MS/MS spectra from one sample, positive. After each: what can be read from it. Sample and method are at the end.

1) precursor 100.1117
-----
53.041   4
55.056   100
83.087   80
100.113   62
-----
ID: Tentative composition C6H14N+. A better scan would help confirm this. Retention time: 303 s.

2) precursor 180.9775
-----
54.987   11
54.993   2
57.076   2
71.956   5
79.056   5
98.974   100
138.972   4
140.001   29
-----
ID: Reads as inorganic or metal-containing ion. Retention time: 308 s.

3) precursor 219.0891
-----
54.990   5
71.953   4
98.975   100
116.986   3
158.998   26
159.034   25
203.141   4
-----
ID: Reads as metal adduct ion. Retention time: 308 s.

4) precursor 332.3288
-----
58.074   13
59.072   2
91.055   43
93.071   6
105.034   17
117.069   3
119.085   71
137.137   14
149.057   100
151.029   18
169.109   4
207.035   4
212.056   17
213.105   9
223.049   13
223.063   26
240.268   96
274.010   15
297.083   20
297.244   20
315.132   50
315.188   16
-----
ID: Fragments with one fitting formula: 93.071 C7H9+, 91.055 C7H7+. No confident formula. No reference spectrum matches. Retention time: 309 s.

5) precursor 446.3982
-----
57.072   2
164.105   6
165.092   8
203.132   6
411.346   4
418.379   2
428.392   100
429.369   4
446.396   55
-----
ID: Tentative formulas, best first: C29H52NO2+ (55% of fragment height). Top candidate: [M+H]+ of C29H51NO2. Assuming C29H52NO2+: main product ions: 428.392 C29H50NO+, 165.092 C10H13O2+. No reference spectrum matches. Retention time: 309 s.

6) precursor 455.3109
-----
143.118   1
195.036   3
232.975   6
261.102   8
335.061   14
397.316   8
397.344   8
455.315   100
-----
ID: Tentative composition C27H44NaO4+. This ion alone may not settle the call. Retention time: 310 s.

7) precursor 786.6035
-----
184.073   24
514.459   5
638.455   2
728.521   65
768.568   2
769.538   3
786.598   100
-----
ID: Tentative composition C44H85NO8P+. Class: Glycerophospholipids. Retention time: 310 s.
Annotated peaks: 786.598 C44H85NO8P+ (precursor) | 728.521 C40H75NO8P+ | 184.073 C5H15NO4P+

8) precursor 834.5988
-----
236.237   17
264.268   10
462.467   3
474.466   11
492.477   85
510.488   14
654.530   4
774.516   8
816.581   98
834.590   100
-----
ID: Tentatively the lipid Hex2Cer 32:1;O2 (C44H83NO13, [M+H]+). Retention time: 316 s.
Annotated peaks: 834.590 C44H84NO13+ (precursor) | 816.581 C44H82NO12+ | 654.530 C38H72NO7+ | 510.488 C32H64NO3+ | 492.477 C32H62NO2+ | 474.466 C32H60NO+ | 264.268 C18H34N+ | 236.237 C16H30N+

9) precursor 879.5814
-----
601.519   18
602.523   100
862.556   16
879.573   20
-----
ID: Probably PI 36:3, C45H81O13P, as [M+NH4]+. What was isolated is the M+1 isotope of that ion. Retention time: 328 s.

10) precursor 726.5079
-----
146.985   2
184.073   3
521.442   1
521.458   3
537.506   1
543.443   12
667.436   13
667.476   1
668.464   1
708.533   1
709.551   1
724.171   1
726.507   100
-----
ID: Ion formula C38H74NNaO8P+; adduct and structure open. Retention time: 330 s.
Annotated peaks: 726.507 C38H74NNaO8P+ (precursor) | 543.443 C35H59O4+ | 146.985 C4H4O4P+

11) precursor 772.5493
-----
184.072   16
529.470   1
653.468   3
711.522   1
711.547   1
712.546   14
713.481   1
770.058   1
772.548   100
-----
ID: Tentatively the lipid PC 34:3;O (C42H78NO9P, [M+H]+). This ion alone may not settle the call. Retention time: 335 s.
Annotated peaks: 772.548 C42H79NO9P+ (precursor) | 713.481 C39H70O9P+ | 653.468 C41H66O4P+ | 184.072 C5H15NO4P+

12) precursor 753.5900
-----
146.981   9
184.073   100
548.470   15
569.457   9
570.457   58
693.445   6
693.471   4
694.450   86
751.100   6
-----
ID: Ion C43H82N2O6P+, likely [M+H]+ of C43H81N2O6P; structure open. Retention time: 342 s.

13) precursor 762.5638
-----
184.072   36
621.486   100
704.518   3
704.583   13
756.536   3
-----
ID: Tentatively the lipid PS O-35:1 (C41H80NO9P, [M+H]+). Retention time: 345 s.
Annotated peaks: 621.486 C34H70O7P+ | 184.072 C5H15NO4P+

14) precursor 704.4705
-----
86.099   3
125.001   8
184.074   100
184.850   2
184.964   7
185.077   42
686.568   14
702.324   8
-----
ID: Tentatively the lipid LPC 32:8 (C40H66NO7P, [M+H]+). Retention time: 354 s.
Annotated peaks: 184.074 C5H15NO4P+ | 125.001 C2H6O4P+

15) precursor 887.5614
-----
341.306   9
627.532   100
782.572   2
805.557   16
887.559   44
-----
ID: Tentatively the lipid PI 38:4 (C47H83O13P, [M+H]+). Retention time: 359 s.
Annotated peaks: 887.559 C47H84O13P+ (precursor) | 805.557 C43H82O11P+ | 627.532 C41H71O4+ | 341.306 C21H41O3+

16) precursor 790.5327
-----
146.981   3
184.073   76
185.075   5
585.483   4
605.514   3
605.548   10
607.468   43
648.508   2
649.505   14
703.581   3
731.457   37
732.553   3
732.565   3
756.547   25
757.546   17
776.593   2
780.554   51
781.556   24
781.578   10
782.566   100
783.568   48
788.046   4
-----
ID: Tentative composition C43H78NNaO8P+. A better scan would help confirm this. Retention time: 360 s.

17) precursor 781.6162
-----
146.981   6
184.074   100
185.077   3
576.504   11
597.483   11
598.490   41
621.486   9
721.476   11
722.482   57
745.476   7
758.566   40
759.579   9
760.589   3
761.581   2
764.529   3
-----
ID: Lipid SM 40:4;O2 (C45H85N2O6P, [M+H]+); chains and positions are not fixed. Retention time: 378 s.

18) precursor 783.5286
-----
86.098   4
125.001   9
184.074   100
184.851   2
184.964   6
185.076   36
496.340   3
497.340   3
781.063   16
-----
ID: Probably PC 34:6;O, C42H72NO9P, as [M+NH4]+. Retention time: 378 s.
Annotated peaks: 184.074 C5H15NO4P+ | 125.001 C2H6O4P+

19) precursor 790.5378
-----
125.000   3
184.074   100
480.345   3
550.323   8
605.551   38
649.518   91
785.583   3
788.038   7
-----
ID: Tentative composition C45H77NO8P+. Retention time: 388 s.
Annotated peaks: 605.551 C39H73O4+ | 184.074 C5H15NO4P+

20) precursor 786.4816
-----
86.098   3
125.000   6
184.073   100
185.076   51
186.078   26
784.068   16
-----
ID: Probably PE O-38:7, C43H74NO7P, as [M+K]+. This ion alone may not settle the call. Retention time: 390 s.

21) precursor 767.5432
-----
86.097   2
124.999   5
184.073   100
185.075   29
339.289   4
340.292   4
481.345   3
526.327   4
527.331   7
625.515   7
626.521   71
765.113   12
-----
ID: Tentative composition C43H77NO8P+. What was isolated is the M+1 isotope of that ion. Retention time: 393 s.

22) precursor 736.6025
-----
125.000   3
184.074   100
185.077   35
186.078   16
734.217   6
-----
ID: Tentatively the lipid SM 35:0;O3 (C40H83N2O7P, [M+H]+). What was isolated is the M+1 isotope of that ion. Retention time: 398 s.

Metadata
Source: Homo sapiens
Study design: Fasted plasma from bipolar disorder patients and healthy controls was profiled by lipidomics after a 7-day diet journaling period. The aim is to find differences in lipid concentrations between bipolar and control subjects while correcting for diet, age, gender and medication.
Sample: clinical group: bipolar disorder (type I); method: positive mode QTOF; material: fasted plasma
Study: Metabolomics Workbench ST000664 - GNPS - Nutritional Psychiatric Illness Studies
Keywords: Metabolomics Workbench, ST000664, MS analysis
